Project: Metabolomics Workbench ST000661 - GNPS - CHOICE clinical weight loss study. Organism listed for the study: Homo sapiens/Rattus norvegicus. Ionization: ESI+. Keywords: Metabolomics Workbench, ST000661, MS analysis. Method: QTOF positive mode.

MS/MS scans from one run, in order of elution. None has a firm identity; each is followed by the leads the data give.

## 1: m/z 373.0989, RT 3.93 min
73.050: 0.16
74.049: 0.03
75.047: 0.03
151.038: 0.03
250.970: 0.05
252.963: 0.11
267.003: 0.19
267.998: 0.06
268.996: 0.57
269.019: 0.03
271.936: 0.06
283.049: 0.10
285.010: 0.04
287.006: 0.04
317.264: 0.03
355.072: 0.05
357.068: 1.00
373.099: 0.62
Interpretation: Not annotated.

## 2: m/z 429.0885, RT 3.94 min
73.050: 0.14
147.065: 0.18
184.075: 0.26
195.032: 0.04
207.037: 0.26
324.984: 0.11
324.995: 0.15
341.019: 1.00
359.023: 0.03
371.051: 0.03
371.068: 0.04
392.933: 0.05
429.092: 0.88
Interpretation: Likely siloxane background ion.

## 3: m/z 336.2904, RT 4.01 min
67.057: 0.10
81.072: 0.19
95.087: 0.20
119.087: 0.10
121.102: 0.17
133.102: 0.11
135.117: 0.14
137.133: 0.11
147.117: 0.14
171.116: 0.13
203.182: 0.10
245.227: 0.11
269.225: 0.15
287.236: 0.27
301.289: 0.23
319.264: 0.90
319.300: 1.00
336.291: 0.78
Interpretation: Ion formula C21H38NO2+; adduct and structure open. This scan alone may not settle the call.

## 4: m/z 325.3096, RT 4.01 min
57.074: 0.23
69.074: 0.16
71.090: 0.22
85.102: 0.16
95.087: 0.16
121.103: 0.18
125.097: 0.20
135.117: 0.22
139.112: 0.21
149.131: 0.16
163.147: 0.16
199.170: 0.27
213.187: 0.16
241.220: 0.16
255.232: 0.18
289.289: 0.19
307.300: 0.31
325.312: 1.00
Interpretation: Probably FA 21:1, C21H40O2, as [M+H]+.

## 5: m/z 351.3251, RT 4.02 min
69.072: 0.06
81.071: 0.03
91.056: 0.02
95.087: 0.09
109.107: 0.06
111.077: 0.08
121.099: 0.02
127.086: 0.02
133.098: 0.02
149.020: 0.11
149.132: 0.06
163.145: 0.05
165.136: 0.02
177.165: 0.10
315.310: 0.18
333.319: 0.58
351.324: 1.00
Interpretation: By mass alone: 95.087 C7H11+, 81.071 C6H9+.

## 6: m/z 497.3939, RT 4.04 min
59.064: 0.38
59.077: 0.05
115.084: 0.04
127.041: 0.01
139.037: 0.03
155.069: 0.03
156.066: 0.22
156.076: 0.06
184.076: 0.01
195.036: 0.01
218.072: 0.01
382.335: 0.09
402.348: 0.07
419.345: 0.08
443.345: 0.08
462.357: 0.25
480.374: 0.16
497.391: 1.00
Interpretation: Mass differences fit H2O + NH3 to 462.357. By mass alone: 156.076 C6H10N3O2+, 156.066 C7H10NO3+.

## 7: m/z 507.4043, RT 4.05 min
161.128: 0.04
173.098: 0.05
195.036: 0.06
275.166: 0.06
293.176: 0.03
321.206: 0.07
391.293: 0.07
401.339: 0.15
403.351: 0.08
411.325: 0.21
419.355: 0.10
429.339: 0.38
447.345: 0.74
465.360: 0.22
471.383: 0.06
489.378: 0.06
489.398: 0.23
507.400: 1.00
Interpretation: Mass differences fit H2O to 489.398, C3H6 to 465.360.

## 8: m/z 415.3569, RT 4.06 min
121.102: 0.02 [C9H13+]
147.122: 0.02
149.099: 0.01
149.130: 0.03
163.149: 0.01 [C12H19+]
165.169: 0.01
171.117: 0.01 [C13H15+]
177.124: 0.02
215.147: 0.01
229.196: 0.01 [C17H25+ (loss of C11H22O2)]
231.209: 0.02
266.997: 0.02
303.091: 0.02
309.259: 0.02
355.068: 0.04
379.339: 0.07 [C28H43+ (loss of 2 H2O)]
397.347: 0.14 [C28H45O+ (loss of H2O)]
415.356: 1.00 [C28H47O2+ precursor]
Interpretation: Likely formula C28H46O2 ([M+H]+, ion C28H47O2+). Likely class: Steroids and steroid derivatives.
Structure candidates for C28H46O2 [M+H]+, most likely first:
  C=C1C(=CC=C2CCCC3(C)C2CCC3C(C)CCC(C)C(C)C)CC(O)CC1O 0.11
  CC(C)CCCC(C)C1CC(=O)C2(C)C3=CCC4CC(O)CCC4(C)C3CCC12C 0.09
  C=C(CCC(C)C1CCC2C3C(O)C(O)C4=CCCCC4(C)C3CCC12C)C(C)C 0.05
  C=C1C(O)CC(=CC=C2CCCC3(C)C2CCC3C(C)CCC(C)C(C)C)CC1O 0.05
  other 0.70
